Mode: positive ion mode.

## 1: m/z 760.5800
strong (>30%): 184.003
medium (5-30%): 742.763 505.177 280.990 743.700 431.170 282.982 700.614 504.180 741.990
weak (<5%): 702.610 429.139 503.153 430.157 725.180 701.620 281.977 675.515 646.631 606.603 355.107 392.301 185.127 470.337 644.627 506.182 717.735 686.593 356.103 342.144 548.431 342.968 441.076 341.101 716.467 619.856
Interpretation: Ion formula probably C42H83NO8P+. Observed at 5291 s.

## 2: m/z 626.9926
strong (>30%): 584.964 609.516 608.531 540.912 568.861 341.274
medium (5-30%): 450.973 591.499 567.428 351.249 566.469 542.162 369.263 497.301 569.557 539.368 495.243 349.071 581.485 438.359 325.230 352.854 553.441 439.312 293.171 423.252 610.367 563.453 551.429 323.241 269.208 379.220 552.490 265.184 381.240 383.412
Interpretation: Likely inorganic or metal-containing ion. This scan alone may not settle the call. (p = 0.78). Observed at 5330 s.

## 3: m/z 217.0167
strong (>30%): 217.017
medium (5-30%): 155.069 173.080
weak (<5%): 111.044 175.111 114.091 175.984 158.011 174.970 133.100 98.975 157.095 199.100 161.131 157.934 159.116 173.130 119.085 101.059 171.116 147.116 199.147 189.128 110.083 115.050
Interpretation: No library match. No confident formula. Neutral losses: C3H6 to 174.970. By mass alone: 111.044 C6H7O2+. Observed at 5357 s.

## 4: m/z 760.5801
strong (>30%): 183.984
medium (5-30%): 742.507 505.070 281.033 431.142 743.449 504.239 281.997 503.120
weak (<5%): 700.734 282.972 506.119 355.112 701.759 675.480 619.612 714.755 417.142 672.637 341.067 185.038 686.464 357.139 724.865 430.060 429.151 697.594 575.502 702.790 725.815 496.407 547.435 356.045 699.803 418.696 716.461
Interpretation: Ion formula probably C42H83NO8P+. This scan alone may not settle the call. Some main peaks are unassigned, so the spectrum may be mixed. Observed at 5360 s.

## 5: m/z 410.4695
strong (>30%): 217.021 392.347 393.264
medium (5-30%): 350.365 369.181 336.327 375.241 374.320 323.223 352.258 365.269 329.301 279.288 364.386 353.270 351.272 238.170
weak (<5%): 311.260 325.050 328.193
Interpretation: Ion formula probably C28H60N+. Observed at 5380 s.

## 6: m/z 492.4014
strong (>30%): 448.388 [C29H52O3+•]
medium (5-30%): 447.430 475.375 [C30H51O4+ (loss of NH3)] 433.347
weak (<5%): 449.420 419.332 476.360 435.293 405.354 457.459 377.281 437.280 431.497 484.821 451.192 411.355 363.242
Interpretation: Ion formula probably C30H54NO4+. (p = 0.56). Observed at 5402 s.

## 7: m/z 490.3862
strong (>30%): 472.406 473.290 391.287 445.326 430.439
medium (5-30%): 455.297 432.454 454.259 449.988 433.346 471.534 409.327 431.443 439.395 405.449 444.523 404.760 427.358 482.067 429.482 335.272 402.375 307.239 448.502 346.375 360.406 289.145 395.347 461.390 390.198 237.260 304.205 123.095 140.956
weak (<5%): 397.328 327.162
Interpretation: Ion formula probably C30H52NO4+. Observed at 5405 s.

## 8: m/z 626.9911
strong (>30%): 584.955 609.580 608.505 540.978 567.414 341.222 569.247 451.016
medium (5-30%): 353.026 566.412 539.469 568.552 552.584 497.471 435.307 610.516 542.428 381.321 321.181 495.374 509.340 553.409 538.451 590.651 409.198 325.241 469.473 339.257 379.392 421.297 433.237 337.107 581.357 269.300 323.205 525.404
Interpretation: Likely inorganic or metal-containing ion. This scan alone may not settle the call. (p = 0.78). Observed at 5408 s.

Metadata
Organism: Mus musculus
MS platform: LTQ Orbitrap Velos Pro
Time: 4 days
Material: lung
Method: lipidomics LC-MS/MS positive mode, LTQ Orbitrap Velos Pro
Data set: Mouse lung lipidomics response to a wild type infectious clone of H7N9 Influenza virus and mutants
Tags: omics, lipidomics, H7N9
